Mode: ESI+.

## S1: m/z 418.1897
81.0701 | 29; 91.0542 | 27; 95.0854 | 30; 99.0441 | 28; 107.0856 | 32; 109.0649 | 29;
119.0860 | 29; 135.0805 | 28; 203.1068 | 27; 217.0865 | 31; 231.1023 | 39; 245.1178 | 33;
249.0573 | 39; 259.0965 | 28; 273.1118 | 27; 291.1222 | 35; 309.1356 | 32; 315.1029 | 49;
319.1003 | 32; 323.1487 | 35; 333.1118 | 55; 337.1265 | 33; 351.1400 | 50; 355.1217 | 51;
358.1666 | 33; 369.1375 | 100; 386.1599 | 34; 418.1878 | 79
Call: Low-mass fragments fit 119.0860 C9H11+, 109.0649 C7H9O+, 107.0856 C8H11+, 95.0854 C7H11+, 81.0701 C6H9+. Formula: undetermined. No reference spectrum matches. It comes off at 7.4 min.

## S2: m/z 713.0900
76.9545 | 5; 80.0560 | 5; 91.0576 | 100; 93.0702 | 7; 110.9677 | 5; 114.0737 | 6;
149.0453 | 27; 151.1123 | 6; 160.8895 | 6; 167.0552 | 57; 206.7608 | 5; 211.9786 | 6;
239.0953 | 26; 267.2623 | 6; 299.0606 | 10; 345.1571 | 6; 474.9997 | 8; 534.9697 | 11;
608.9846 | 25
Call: Reads as siloxane background ion. It comes off at 11.6 min.

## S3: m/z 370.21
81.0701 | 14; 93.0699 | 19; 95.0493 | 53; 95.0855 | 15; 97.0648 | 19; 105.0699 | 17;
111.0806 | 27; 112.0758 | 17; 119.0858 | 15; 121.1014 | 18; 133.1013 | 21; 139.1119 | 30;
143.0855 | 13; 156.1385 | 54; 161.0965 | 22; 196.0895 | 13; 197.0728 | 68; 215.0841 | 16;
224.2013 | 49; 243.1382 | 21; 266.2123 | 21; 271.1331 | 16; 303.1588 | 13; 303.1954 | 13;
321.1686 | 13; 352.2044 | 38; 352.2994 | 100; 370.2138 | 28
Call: Low-mass fragments fit 156.1385 C9H18NO+, 139.1119 C9H15O+, 133.1013 C10H13+, 111.0806 C7H11O+, 95.0493 C6H7O+. Formula: undetermined. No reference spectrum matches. It comes off at 9.7 min.

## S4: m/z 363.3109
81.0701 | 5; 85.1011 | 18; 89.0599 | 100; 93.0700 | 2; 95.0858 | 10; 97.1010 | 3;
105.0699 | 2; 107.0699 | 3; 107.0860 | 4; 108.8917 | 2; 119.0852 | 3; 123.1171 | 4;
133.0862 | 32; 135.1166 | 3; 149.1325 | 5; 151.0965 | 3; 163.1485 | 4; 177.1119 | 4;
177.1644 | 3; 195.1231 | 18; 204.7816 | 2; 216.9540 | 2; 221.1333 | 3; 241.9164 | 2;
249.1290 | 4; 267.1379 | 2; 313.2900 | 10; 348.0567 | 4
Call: Low-mass fragments fit 149.1325 C11H17+, 133.0862 C6H13O3+, 95.0858 C7H11+, 89.0599 C4H9O2+, 85.1011 C6H13+. Formula: undetermined. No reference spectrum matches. It comes off at 11.7 min.

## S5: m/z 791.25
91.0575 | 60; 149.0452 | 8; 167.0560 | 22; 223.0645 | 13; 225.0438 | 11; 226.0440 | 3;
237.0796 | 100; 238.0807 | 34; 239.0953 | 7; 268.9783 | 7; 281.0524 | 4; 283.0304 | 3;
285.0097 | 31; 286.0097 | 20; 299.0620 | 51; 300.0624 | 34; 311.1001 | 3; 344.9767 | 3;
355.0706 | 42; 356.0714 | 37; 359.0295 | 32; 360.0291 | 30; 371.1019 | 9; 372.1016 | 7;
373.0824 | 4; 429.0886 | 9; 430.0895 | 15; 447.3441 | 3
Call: Reads as siloxane background ion. It comes off at 12.8 min.

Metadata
Source given for the study: environmental samples
Acquired on: Q Exactive
Material: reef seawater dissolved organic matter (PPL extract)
Extract: solid-phase extraction (PPL)
Setting: coral reef, Moorea
Project: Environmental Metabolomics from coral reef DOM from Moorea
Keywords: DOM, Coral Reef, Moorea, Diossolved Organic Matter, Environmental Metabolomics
